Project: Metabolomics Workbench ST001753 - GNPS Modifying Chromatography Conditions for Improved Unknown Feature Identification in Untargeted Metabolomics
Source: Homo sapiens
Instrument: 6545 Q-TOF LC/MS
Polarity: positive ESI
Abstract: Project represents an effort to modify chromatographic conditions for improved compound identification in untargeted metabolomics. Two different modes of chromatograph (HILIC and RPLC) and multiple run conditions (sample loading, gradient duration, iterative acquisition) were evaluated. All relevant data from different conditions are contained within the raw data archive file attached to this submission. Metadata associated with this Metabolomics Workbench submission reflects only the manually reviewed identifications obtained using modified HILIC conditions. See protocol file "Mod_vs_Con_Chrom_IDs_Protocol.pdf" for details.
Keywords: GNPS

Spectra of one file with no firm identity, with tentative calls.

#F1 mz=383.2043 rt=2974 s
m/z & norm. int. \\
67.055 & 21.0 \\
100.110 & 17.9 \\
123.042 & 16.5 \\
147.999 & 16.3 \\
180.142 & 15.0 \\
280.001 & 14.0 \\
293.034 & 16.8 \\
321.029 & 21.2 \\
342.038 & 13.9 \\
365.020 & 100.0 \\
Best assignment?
Low-mass fragments fit 67.055 C5H7+. No formula scored well. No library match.

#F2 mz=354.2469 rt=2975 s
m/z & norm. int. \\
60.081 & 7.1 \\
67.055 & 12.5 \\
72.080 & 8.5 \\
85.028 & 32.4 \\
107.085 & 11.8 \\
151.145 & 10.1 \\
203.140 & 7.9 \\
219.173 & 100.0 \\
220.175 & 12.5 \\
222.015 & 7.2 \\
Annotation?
Low-mass fragments fit 107.085 C8H11+, 72.080 C4H10N+, 67.055 C5H7+, 60.081 C3H10N+. Ranked ion formulas (unconfirmed): C20H36NO2S+ (56% of fragment height). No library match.

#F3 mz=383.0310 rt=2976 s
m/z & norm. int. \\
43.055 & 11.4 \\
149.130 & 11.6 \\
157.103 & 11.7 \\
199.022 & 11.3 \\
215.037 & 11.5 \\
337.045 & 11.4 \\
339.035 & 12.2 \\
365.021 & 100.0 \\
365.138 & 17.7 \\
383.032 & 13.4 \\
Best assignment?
Neutral losses: H2O to 365.021. Low-mass fragments fit 43.055 C3H7+. Ranked ion formulas (unconfirmed): C16H12N2NaO6S+ (62% of fragment height). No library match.

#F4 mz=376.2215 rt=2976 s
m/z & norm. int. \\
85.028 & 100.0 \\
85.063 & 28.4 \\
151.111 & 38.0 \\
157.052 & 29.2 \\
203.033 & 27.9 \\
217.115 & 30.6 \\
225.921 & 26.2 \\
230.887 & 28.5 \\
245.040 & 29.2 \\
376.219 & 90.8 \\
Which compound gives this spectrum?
Low-mass fragments fit 85.028 C4H5O2+. No formula scored well. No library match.

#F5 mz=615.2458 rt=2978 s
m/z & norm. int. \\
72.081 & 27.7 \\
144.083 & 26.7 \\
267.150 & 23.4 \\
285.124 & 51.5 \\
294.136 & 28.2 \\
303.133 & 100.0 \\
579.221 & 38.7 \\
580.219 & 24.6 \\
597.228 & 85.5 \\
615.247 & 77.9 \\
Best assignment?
Neutral losses: 2 H2O to 579.221. Low-mass fragments fit 72.081 C4H10N+. No formula scored well. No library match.

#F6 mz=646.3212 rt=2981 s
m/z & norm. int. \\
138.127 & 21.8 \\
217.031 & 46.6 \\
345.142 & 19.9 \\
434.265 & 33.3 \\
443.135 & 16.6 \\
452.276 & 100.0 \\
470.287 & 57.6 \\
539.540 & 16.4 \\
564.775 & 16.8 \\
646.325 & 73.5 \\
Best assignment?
Neutral losses: C6H8O6 to 470.287. Low-mass fragments fit 138.127 C9H16N+. No formula scored well. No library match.

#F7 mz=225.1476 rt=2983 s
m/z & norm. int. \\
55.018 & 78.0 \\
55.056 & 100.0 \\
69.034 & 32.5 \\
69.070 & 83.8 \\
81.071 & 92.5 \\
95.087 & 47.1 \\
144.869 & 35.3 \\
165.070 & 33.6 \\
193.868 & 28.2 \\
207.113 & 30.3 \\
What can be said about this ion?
Tentative composition C13H21O3+.

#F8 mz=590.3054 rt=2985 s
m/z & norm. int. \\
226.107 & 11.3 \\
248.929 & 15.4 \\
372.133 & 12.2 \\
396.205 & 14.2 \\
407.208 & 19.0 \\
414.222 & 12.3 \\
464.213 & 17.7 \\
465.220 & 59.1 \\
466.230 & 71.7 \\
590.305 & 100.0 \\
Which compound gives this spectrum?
No formula scored well. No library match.

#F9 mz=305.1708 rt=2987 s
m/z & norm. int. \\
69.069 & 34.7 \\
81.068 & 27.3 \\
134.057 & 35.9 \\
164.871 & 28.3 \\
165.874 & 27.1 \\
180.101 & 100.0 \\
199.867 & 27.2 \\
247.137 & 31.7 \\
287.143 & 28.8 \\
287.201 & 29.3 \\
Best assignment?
Low-mass fragments fit 69.069 C5H9+. No formula scored well. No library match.

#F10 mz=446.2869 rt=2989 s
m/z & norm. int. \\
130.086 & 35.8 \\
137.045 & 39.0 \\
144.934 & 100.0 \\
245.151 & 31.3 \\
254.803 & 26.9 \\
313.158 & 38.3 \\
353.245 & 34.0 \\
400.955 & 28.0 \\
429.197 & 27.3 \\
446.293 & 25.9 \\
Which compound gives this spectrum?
No formula scored well. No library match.

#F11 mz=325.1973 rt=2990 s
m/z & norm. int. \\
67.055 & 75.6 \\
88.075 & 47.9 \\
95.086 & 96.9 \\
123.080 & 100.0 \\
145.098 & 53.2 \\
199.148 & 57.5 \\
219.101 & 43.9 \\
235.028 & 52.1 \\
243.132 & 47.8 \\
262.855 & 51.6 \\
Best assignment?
Low-mass fragments fit 95.086 C7H11+, 88.075 C4H10NO+, 67.055 C5H7+. No formula scored well. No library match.

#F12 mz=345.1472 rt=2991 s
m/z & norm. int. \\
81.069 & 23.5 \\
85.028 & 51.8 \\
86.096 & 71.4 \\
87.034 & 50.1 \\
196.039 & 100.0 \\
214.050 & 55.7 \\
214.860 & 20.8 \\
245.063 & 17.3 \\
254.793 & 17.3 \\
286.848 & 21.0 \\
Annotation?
Low-mass fragments fit 86.096 C5H12N+, 85.028 C4H5O2+, 81.069 C6H9+. No formula scored well. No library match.

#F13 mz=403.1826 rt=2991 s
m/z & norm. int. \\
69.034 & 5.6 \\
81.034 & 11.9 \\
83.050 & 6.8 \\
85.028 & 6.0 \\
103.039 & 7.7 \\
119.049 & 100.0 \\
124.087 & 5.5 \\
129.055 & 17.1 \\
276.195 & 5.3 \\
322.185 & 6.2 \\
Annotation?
Low-mass fragments fit 103.039 C4H7O3+, 85.028 C4H5O2+, 83.050 C5H7O+, 81.034 C5H5O+, 69.034 C4H5O+. No formula scored well. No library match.

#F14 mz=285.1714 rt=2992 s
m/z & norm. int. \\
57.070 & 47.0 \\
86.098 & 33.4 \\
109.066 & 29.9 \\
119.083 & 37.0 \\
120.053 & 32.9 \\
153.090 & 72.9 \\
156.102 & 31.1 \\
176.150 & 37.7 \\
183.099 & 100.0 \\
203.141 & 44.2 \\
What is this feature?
Low-mass fragments fit 57.070 C4H9+. No formula scored well. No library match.

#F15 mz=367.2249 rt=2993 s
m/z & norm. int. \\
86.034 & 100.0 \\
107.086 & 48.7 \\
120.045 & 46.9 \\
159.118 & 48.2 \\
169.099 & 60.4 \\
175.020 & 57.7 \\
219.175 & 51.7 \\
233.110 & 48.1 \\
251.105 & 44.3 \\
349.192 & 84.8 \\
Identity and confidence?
Tentative composition C22H32NaO3+.

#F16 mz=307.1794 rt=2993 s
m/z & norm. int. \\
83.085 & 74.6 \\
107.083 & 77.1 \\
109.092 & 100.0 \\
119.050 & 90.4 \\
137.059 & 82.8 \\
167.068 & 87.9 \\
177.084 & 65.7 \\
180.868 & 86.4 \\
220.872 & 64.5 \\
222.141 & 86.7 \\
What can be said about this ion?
Low-mass fragments fit 83.085 C6H11+. No formula scored well. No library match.

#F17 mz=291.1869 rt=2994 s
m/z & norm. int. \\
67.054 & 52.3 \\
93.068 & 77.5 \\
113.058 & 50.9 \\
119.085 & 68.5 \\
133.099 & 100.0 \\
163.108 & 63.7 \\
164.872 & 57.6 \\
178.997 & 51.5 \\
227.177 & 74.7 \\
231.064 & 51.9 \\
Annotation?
Low-mass fragments fit 119.085 C9H11+, 67.054 C5H7+. No formula scored well. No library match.

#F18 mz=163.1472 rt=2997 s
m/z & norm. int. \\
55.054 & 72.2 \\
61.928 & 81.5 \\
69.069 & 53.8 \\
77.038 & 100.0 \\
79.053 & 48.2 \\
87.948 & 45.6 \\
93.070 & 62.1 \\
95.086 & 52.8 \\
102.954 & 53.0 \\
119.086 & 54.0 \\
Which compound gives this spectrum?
Tentative composition C12H19+. The call may need more than this one scan. Some main peaks are unassigned, so the spectrum may be mixed.

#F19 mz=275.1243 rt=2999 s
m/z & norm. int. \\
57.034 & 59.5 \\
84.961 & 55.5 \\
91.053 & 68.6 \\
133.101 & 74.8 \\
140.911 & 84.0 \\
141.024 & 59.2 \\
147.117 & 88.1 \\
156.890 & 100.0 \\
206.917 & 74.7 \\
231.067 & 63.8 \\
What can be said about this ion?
Low-mass fragments fit 147.117 C11H15+, 133.101 C10H13+, 57.034 C3H5O+. No formula scored well. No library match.

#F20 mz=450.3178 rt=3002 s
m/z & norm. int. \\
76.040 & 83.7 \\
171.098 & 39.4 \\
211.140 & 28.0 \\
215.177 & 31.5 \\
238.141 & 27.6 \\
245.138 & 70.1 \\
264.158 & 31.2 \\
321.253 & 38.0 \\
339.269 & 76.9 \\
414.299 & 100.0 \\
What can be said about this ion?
Low-mass fragments fit 76.040 C2H6NO2+. No formula scored well. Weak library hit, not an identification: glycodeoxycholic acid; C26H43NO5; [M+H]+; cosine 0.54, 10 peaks.

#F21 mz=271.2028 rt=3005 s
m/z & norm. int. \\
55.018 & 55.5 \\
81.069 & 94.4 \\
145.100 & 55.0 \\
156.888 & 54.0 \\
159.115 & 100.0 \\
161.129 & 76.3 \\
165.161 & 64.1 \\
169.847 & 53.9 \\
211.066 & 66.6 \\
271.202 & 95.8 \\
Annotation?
Low-mass fragments fit 81.069 C6H9+, 55.018 C3H3O+. No formula scored well. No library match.

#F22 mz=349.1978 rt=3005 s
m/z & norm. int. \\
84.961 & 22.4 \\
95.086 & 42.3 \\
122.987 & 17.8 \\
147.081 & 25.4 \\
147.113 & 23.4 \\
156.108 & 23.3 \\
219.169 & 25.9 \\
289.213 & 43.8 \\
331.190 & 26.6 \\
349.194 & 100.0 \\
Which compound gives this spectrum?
Low-mass fragments fit 95.086 C7H11+. No formula scored well. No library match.

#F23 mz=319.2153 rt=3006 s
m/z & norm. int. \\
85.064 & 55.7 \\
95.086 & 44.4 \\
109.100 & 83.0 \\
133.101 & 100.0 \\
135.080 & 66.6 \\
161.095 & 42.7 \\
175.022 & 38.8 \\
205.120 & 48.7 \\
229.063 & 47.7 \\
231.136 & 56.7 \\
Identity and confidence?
Low-mass fragments fit 133.101 C10H13+, 95.086 C7H11+. No formula scored well. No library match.

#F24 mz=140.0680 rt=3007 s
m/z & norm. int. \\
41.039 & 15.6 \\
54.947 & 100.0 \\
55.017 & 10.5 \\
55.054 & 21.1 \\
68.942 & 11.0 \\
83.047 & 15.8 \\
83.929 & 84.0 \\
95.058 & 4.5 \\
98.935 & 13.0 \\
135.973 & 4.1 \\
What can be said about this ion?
Likely inorganic or metal-containing ion.

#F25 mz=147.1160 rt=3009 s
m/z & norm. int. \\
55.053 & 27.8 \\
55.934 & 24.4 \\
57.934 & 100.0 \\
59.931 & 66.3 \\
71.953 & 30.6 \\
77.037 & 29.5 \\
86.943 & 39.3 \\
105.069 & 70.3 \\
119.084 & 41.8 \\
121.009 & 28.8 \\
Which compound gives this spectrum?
Tentative composition C11H15+. The call may need more than this one scan. Some main peaks are unassigned, so the spectrum may be mixed.

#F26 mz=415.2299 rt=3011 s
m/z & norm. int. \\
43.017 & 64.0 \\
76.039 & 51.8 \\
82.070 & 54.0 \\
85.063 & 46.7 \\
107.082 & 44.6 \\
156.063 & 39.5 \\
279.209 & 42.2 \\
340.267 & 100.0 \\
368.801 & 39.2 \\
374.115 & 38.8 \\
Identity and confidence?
Low-mass fragments fit 76.039 C2H6NO2+, 43.017 C2H3O+. No formula scored well. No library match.

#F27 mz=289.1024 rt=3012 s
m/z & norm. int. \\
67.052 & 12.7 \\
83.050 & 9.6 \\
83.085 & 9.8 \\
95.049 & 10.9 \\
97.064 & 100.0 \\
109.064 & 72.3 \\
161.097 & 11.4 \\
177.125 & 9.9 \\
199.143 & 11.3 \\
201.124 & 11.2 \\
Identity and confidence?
Low-mass fragments fit 83.085 C6H11+, 83.050 C5H7O+. Ranked ion formulas (unconfirmed): C11H17N2O7+ (66% of fragment height). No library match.

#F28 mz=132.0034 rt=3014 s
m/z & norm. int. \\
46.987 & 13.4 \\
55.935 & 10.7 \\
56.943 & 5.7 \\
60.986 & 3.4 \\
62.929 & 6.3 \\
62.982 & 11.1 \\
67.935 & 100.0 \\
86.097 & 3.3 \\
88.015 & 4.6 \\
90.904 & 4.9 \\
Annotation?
Likely inorganic or metal-containing ion.

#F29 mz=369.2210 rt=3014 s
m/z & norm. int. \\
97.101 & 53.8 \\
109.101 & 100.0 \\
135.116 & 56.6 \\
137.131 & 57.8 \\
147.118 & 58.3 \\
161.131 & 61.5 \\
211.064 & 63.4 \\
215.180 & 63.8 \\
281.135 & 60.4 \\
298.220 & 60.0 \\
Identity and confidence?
Low-mass fragments fit 147.118 C11H15+, 135.116 C10H15+, 109.101 C8H13+, 97.101 C7H13+. No formula scored well. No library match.

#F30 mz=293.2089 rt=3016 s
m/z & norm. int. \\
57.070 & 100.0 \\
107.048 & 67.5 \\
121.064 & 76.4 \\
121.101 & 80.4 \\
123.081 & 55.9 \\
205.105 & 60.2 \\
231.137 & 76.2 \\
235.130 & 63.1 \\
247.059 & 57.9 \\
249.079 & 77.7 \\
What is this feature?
Low-mass fragments fit 121.101 C9H13+, 57.070 C4H9+. No formula scored well. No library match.

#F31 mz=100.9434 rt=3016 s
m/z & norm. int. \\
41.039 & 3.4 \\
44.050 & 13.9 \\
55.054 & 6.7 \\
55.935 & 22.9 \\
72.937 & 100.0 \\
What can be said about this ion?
No formula scored well. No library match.

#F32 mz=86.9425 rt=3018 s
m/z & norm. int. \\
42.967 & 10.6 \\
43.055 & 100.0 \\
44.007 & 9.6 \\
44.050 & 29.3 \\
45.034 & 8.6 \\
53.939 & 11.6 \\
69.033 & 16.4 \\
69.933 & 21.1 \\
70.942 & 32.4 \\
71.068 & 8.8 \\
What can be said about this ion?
No formula scored well. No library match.

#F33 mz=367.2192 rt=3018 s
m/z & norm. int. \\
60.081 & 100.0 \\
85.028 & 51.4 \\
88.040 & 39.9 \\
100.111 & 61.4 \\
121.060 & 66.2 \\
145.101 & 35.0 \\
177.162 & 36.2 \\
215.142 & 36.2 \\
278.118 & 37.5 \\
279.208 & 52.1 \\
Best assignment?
Low-mass fragments fit 145.101 C11H13+, 100.111 C6H14N+, 88.040 C3H6NO2+, 60.081 C3H10N+. No formula scored well. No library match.

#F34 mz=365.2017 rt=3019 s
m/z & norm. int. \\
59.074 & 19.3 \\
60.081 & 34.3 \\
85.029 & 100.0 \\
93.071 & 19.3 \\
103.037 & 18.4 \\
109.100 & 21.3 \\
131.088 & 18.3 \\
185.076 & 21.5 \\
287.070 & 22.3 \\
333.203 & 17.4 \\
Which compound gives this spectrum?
Low-mass fragments fit 93.071 C7H9+, 85.029 C4H5O2+, 60.081 C3H10N+. Ranked ion formulas (unconfirmed): C14H29N4O7+ (63% of fragment height). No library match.
